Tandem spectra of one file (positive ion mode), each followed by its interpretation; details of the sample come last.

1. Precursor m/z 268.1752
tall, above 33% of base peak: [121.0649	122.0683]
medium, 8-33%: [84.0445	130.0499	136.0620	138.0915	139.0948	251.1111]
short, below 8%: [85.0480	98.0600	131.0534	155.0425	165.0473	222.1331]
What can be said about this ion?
Low-mass fragments fit 136.0620 C5H6N5+. Commonly read as 136.0620 (protonated adenine), though other structures fit. No formula scored well. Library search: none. Retention 0.6 min.

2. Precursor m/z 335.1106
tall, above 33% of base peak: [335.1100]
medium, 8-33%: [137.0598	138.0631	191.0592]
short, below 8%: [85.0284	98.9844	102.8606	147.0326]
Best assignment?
Ion formula probably C15H20NaO7+. A better scan would help confirm this. Retention 0.6 min.

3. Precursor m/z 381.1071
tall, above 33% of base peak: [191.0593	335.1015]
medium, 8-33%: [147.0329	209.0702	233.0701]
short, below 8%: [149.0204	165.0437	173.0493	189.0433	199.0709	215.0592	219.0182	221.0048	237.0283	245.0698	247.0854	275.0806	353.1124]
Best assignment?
Likely metal adduct ion. Retention 0.6 min.

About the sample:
Species: Cucumis melo
Instrument: Q Exactive
Preparation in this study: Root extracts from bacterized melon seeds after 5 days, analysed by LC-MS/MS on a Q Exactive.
Time: 5 days
Treatment: uninoculated control
Material: seed root
Setting: root position: extremo
Data set: Bacterized roots 3
Keywords: bacterial interactions
Accession: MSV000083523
